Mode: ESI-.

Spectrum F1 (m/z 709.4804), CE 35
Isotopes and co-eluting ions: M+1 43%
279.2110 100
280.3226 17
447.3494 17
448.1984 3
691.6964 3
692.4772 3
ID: [M-H]- of C40H71O8P; probably CCCCCC=CCC=CCCCCCCCC(=O)OCC(COP(=O)(O)OC)OC(=O)CCCCCCCC=CCC=CCCCCC or a near isomer. Likely class: Glycerophospholipids. This scan alone may not settle the call. Confidence 0.83. It comes off at 93.7 min.
Peak assignments: 279.2110 C21H27- | 447.3494 C28H47O4-

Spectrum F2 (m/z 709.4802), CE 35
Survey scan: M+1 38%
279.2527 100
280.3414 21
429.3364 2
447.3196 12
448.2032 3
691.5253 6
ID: Best ion formula, uncertain: C40H70O8P-. This scan alone may not settle the call. Some main peaks are unassigned, so the spectrum may be mixed. It comes off at 93.7 min.

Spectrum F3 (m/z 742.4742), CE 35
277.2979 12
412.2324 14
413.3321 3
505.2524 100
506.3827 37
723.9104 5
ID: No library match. Formula candidates: C39H68NO12- (score 0.57, explains 59%). It comes off at 93.7 min.

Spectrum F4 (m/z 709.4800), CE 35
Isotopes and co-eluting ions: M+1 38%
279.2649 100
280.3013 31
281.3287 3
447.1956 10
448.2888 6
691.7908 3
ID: Best ion formula, uncertain: C40H70O8P-. This scan alone may not settle the call. Some main peaks are unassigned, so the spectrum may be mixed. It comes off at 94.1 min.

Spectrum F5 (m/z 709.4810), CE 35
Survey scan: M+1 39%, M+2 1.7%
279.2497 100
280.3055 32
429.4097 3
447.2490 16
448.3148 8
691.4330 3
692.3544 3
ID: Best ion formula, uncertain: C40H70O8P-. This scan alone may not settle the call. Some main peaks are unassigned, so the spectrum may be mixed. It comes off at 94.2 min.

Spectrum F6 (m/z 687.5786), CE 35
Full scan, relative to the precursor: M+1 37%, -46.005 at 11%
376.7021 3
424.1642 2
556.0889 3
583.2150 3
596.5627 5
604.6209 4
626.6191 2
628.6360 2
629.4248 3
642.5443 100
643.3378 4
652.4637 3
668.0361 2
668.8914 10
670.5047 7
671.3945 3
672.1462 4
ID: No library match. Formula candidates: C40H79O8- (score 0.15, explains 23%). It comes off at 94.2 min.

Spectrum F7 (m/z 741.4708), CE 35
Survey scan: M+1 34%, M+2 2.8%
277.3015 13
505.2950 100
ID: Best ion formula, uncertain: C40H70O10P-. Confidence 0.69. It comes off at 94.3 min.
Peak assignments: 505.2950 C25H46O8P-

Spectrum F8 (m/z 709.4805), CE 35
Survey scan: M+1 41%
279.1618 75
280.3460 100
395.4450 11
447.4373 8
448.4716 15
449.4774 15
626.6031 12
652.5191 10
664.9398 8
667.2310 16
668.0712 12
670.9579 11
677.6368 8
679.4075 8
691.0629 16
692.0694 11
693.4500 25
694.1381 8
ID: Best ion formula, uncertain: C40H70O8P-. This scan alone may not settle the call. Some main peaks are unassigned, so the spectrum may be mixed. It comes off at 94.6 min.

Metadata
Mass spectrometer: LTQ-FT (Thermo Fisher Scientific)
Sample metadata: blank or medium control
Dataset: LC-MS analysis of parsley
